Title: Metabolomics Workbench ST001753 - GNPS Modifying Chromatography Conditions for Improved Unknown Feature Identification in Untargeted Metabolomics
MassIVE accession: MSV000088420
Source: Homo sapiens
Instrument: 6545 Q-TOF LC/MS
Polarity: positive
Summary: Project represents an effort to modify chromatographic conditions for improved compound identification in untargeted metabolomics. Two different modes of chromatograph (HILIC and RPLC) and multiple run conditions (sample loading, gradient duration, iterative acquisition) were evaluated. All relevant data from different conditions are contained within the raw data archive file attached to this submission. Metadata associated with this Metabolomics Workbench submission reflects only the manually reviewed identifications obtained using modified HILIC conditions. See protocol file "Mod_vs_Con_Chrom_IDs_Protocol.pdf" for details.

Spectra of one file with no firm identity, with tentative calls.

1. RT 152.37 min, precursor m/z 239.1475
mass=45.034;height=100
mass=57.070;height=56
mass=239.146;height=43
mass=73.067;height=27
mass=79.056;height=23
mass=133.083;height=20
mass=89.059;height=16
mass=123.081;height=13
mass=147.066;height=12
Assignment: [M+H]+ of C10H22O6; best candidate, uncertain: pentaethylene glycol, OCCOCCOCCOCCOCCO. Class: Organooxygen compounds. A better scan would help confirm this. Estimated probability 0.61.
Annotated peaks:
m/z 45.034 C2H5O+
m/z 57.070 C4H9+
m/z 79.056 C6H7+
m/z 89.059 C4H9O2+
m/z 123.081 C8H11O+
Candidates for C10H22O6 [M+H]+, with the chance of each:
pentaethylene glycol, OCCOCCOCCOCCOCCO, p=0.61
other, p=0.39

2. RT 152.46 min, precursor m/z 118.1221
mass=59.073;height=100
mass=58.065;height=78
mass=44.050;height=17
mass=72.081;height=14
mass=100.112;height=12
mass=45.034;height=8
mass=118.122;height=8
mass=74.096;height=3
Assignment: Likely N,N-Diethylethanolamine, CCN(CC)CCO (C6H15NO, [M+H]+). Class: Organonitrogen compounds. Estimated probability 0.80.
Annotated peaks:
m/z 44.050 C2H6N+ loss of C4H10O
m/z 45.034 C2H5O+ loss of C4H11N
m/z 58.065 C3H8N+ loss of C3H8O
m/z 72.081 C4H10N+ loss of C2H6O
m/z 100.112 C6H14N+ loss of H2O
m/z 118.122 precursor
Candidates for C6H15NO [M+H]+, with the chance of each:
N,N-Diethylethanolamine, CCN(CC)CCO, p=0.80
other, p=0.20

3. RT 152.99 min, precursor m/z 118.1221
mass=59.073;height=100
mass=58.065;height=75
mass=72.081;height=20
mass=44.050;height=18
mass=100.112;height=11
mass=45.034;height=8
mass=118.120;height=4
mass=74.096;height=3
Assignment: Likely N,N-Diethylethanolamine, CCN(CC)CCO (C6H15NO, [M+H]+). Estimated probability 0.80.
Annotated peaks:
m/z 44.050 C2H6N+ loss of C4H10O
m/z 45.034 C2H5O+ loss of C4H11N
m/z 58.065 C3H8N+ loss of C3H8O
m/z 72.081 C4H10N+ loss of C2H6O
m/z 100.112 C6H14N+ loss of H2O
Candidates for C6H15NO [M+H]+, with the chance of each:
N,N-Diethylethanolamine, CCN(CC)CCO, p=0.80
other, p=0.20

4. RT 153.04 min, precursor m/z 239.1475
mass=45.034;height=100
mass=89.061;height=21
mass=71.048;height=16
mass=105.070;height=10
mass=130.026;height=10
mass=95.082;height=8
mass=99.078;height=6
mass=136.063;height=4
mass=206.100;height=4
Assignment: Likely pentaethylene glycol, OCCOCCOCCOCCOCCO (C10H22O6, [M+H]+). Estimated probability 0.73.
Annotated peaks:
m/z 45.034 C2H5O+
m/z 71.048 C4H7O+
m/z 89.061 C4H9O2+ (*CCOCCO)
m/z 105.070 C8H9+
Candidates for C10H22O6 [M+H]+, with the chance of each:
pentaethylene glycol, OCCOCCOCCOCCOCCO, p=0.73
other, p=0.27

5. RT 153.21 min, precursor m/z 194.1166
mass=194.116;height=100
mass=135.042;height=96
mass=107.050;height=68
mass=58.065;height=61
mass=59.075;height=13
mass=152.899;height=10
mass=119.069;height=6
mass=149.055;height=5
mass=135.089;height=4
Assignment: Likely formula C11H15NO2 ([M+H]+, ion C11H16NO2+). Estimated probability 0.84.
Annotated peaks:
m/z 58.065 C3H8N+
m/z 107.050 C7H7O+ loss of C4H9NO
m/z 135.042 C8H7O2+ loss of C3H9N
m/z 194.116 precursor
Candidates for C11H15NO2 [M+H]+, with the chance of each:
Butyl 4-aminobenzoate, CCCCOC(=O)c1ccc(N)cc1, p=0.28
pentyl pyridine-4-carboxylate, CCCCCOC(=O)c1ccncc1, p=0.05
other, p=0.67

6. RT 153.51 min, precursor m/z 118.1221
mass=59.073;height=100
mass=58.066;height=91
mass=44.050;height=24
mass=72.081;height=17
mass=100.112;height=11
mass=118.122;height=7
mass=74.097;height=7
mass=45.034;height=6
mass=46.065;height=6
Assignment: Likely N,N-Diethylethanolamine, CCN(CC)CCO (C6H15NO, [M+H]+). Estimated probability 0.80.
Annotated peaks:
m/z 44.050 C2H6N+ loss of C4H10O
m/z 45.034 C2H5O+ loss of C4H11N
m/z 46.065 C2H8N+ loss of C4H8O
m/z 58.066 C3H8N+ loss of C3H8O
m/z 72.081 C4H10N+ loss of C2H6O
m/z 74.097 C4H12N+ loss of C2H4O
m/z 100.112 C6H14N+ loss of H2O
m/z 118.122 precursor
Candidates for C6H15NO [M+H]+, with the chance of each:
N,N-Diethylethanolamine, CCN(CC)CCO, p=0.80
other, p=0.20

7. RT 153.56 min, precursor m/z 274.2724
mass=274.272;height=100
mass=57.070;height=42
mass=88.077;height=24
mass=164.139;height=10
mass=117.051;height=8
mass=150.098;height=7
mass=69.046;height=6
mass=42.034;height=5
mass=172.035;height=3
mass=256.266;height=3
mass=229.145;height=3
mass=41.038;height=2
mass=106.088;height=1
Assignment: Tentatively Lauryldiethanolamine, CCCCCCCCCCCCN(CCO)CCO or a related isomer (C16H35NO2, [M+H]+). Estimated probability 0.60.
Annotated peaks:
m/z 42.034 C2H4N+
m/z 57.070 C4H9+
m/z 88.077 C4H10NO+
m/z 256.266 C16H34NO+ loss of H2O
m/z 274.272 precursor
Candidates, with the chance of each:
Lauryldiethanolamine, CCCCCCCCCCCCN(CCO)CCO as [M+H]+, p=0.39
Palmitic acid, CCCCCCCCCCCCCCCC(=O)O as [M+NH4]+, p=0.09
other, p=0.52

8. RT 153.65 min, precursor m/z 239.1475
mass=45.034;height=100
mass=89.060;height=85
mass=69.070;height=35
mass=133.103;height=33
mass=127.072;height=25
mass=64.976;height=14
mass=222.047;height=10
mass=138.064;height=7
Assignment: Likely pentaethylene glycol, OCCOCCOCCOCCOCCO (C10H22O6, [M+H]+). Class: Organooxygen compounds. Estimated probability 0.74.
Annotated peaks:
m/z 45.034 C2H5O+
m/z 69.070 C5H9+
m/z 89.060 C4H9O2+ (*CCOCCO)
Candidates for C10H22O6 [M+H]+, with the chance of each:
pentaethylene glycol, OCCOCCOCCOCCOCCO, p=0.74
other, p=0.26

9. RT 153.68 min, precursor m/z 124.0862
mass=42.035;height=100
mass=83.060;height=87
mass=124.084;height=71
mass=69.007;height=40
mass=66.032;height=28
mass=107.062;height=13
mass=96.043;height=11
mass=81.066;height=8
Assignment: Fragments with one fitting formula: 42.035 C2H4N+. No confident formula. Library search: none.

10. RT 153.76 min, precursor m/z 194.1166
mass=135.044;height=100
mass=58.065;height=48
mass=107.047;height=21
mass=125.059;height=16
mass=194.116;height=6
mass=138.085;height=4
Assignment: [M]+ of C11H16NO2; best candidate, uncertain: (4-carboxyphenyl)methyl-trimethylazanium, C[N+](C)(C)Cc1ccc(C(=O)O)cc1. Estimated probability 0.57.
Annotated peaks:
m/z 58.065 C3H8N+
m/z 125.059 C7H9O2+ loss of C4H7N
m/z 135.044 C8H7O2+ loss of C3H9N
m/z 194.116 precursor
Candidates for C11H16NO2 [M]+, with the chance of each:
(4-carboxyphenyl)methyl-trimethylazanium, C[N+](C)(C)Cc1ccc(C(=O)O)cc1, p=0.57
(3-carboxyphenyl)methyl-trimethylazanium, C[N+](C)(C)Cc1cccc(C(=O)O)c1, p=0.06
other, p=0.37

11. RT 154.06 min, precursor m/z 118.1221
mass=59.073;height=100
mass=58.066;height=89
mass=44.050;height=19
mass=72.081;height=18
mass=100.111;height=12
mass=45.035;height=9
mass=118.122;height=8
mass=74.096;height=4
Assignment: Likely N,N-Diethylethanolamine, CCN(CC)CCO (C6H15NO, [M+H]+). Class: Organonitrogen compounds. Estimated probability 0.80.
Annotated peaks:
m/z 44.050 C2H6N+ loss of C4H10O
m/z 45.035 C2H5O+ loss of C4H11N
m/z 58.066 C3H8N+ loss of C3H8O
m/z 72.081 C4H10N+ loss of C2H6O
m/z 100.111 C6H14N+ loss of H2O
m/z 118.122 precursor
Candidates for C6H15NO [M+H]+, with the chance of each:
N,N-Diethylethanolamine, CCN(CC)CCO, p=0.80
other, p=0.20

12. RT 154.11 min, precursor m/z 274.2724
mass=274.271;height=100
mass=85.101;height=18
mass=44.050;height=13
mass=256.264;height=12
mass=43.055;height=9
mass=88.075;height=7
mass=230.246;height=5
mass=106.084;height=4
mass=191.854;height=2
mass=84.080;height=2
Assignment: Tentatively Lauryldiethanolamine, CCCCCCCCCCCCN(CCO)CCO or a related isomer (C16H35NO2, [M+H]+). Estimated probability 0.64.
Annotated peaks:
m/z 43.055 C3H7+
m/z 44.050 C2H6N+
m/z 84.080 C5H10N+
m/z 85.101 C6H13+
m/z 88.075 C4H10NO+
m/z 230.246 C14H32NO+ loss of C2H4O
m/z 256.264 C16H34NO+ loss of H2O
m/z 274.271 precursor
Candidates, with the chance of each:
Lauryldiethanolamine, CCCCCCCCCCCCN(CCO)CCO as [M+H]+, p=0.64
Palmitic acid, CCCCCCCCCCCCCCCC(=O)O as [M+NH4]+, p=0.20
other, p=0.16

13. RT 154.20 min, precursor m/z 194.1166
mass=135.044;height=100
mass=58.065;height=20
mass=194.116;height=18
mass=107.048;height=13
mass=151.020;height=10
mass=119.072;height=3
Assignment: [M]+ of C11H16NO2; best candidate, uncertain: (4-carboxyphenyl)methyl-trimethylazanium, C[N+](C)(C)Cc1ccc(C(=O)O)cc1. Estimated probability 0.57.
Annotated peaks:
m/z 58.065 C3H8N+
m/z 107.048 C7H7O+ loss of C4H9NO
m/z 135.044 C8H7O2+ loss of C3H9N
m/z 194.116 precursor
Candidates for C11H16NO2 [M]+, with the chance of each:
(4-carboxyphenyl)methyl-trimethylazanium, C[N+](C)(C)Cc1ccc(C(=O)O)cc1, p=0.57
(3-carboxyphenyl)methyl-trimethylazanium, C[N+](C)(C)Cc1cccc(C(=O)O)c1, p=0.06
other, p=0.37

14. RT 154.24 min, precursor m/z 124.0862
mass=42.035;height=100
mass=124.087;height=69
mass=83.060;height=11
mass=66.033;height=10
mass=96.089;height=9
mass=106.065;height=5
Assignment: Likely formula C6H9N3 ([M+H]+, ion C6H10N3+). Estimated probability 0.85.
Annotated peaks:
m/z 42.035 C2H4N+ loss of C4H6N2
m/z 66.033 C4H4N+ loss of C2H6N2
m/z 83.060 C4H7N2+ loss of C2H3N
m/z 124.087 precursor
Candidates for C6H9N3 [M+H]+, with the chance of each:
2,4,6-trimethyl-1,3,5-triazine, Cc1nc(C)nc(C)n1, p=0.31
other, p=0.69

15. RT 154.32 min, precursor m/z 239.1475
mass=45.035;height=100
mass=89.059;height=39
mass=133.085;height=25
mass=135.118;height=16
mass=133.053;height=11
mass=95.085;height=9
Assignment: [M+H]+ of C10H22O6; best candidate, uncertain: pentaethylene glycol, OCCOCCOCCOCCOCCO. Class: Organooxygen compounds. Estimated probability 0.64.
Annotated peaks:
m/z 45.035 C2H5O+
m/z 89.059 C4H9O2+
m/z 95.085 C7H11+
m/z 133.085 C6H13O3+
Candidates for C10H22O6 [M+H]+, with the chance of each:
pentaethylene glycol, OCCOCCOCCOCCOCCO, p=0.64
other, p=0.36

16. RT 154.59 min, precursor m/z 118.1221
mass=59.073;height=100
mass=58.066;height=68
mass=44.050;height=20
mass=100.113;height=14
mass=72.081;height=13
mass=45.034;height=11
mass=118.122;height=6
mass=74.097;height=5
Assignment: Likely N,N-Diethylethanolamine, CCN(CC)CCO (C6H15NO, [M+H]+). Estimated probability 0.80.
Annotated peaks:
m/z 44.050 C2H6N+ loss of C4H10O
m/z 45.034 C2H5O+ loss of C4H11N
m/z 58.066 C3H8N+ loss of C3H8O
m/z 72.081 C4H10N+ loss of C2H6O
m/z 74.097 C4H12N+ loss of C2H4O
m/z 100.113 C6H14N+ loss of H2O
m/z 118.122 precursor
Candidates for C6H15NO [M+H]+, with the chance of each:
N,N-Diethylethanolamine, CCN(CC)CCO, p=0.80
other, p=0.20

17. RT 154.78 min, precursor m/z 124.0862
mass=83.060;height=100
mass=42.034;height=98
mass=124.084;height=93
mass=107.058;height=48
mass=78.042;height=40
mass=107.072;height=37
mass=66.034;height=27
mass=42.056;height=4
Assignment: Fragments with one fitting formula: 66.034 C4H4N+, 42.034 C2H4N+. No confident formula. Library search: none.

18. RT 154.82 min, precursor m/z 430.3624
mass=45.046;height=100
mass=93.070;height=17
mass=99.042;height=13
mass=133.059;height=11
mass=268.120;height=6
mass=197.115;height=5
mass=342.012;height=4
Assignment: Candidate ion formulas, none certain: C23H48N3O4+, score 0.40. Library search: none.

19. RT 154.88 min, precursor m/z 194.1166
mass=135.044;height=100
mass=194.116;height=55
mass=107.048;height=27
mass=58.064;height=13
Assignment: [M]+ of C11H16NO2; best candidate, uncertain: (4-carboxyphenyl)methyl-trimethylazanium, C[N+](C)(C)Cc1ccc(C(=O)O)cc1. Estimated probability 0.57.
Annotated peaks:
m/z 58.064 C3H8N+
m/z 107.048 C7H7O+ loss of C4H9NO
m/z 135.044 C8H7O2+ loss of C3H9N
m/z 194.116 precursor
Candidates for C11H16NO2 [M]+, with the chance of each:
(4-carboxyphenyl)methyl-trimethylazanium, C[N+](C)(C)Cc1ccc(C(=O)O)cc1, p=0.57
(3-carboxyphenyl)methyl-trimethylazanium, C[N+](C)(C)Cc1cccc(C(=O)O)c1, p=0.06
other, p=0.37

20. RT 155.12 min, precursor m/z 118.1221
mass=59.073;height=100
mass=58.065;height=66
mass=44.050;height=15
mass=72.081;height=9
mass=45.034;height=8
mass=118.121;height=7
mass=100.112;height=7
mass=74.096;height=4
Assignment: Likely N,N-Diethylethanolamine, CCN(CC)CCO (C6H15NO, [M+H]+). Class: Organonitrogen compounds. Estimated probability 0.80.
Annotated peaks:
m/z 44.050 C2H6N+ loss of C4H10O
m/z 45.034 C2H5O+ loss of C4H11N
m/z 58.065 C3H8N+ loss of C3H8O
m/z 72.081 C4H10N+ loss of C2H6O
m/z 74.096 C4H12N+ loss of C2H4O
m/z 100.112 C6H14N+ loss of H2O
m/z 118.121 precursor
Candidates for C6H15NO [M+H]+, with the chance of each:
N,N-Diethylethanolamine, CCN(CC)CCO, p=0.80
other, p=0.20

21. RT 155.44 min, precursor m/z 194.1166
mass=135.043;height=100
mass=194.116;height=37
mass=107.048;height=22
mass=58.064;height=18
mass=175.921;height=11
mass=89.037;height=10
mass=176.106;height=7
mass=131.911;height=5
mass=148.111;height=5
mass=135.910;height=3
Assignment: [M]+ of C11H16NO2; best candidate, uncertain: (4-carboxyphenyl)methyl-trimethylazanium, C[N+](C)(C)Cc1ccc(C(=O)O)cc1. Estimated probability 0.55.
Annotated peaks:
m/z 58.064 C3H8N+
m/z 89.037 C7H5+
m/z 107.048 C7H7O+ loss of C4H9NO
m/z 135.043 C8H7O2+ loss of C3H9N
m/z 148.111 C10H14N+ loss of CH2O2
m/z 176.106 C11H14NO+ loss of H2O
m/z 194.116 precursor
Candidates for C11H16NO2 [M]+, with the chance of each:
(4-carboxyphenyl)methyl-trimethylazanium, C[N+](C)(C)Cc1ccc(C(=O)O)cc1, p=0.55
(3-carboxyphenyl)methyl-trimethylazanium, C[N+](C)(C)Cc1cccc(C(=O)O)c1, p=0.06
other, p=0.39

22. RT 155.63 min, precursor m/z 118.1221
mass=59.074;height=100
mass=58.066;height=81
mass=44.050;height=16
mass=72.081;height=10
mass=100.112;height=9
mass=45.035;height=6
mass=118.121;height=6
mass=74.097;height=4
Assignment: Likely N,N-Diethylethanolamine, CCN(CC)CCO (C6H15NO, [M+H]+). Class: Organonitrogen compounds. Estimated probability 0.80.
Annotated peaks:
m/z 44.050 C2H6N+ loss of C4H10O
m/z 45.035 C2H5O+ loss of C4H11N
m/z 58.066 C3H8N+ loss of C3H8O
m/z 72.081 C4H10N+ loss of C2H6O
m/z 74.097 C4H12N+ loss of C2H4O
m/z 100.112 C6H14N+ loss of H2O
m/z 118.121 precursor
Candidates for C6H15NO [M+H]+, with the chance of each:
N,N-Diethylethanolamine, CCN(CC)CCO, p=0.80
other, p=0.20
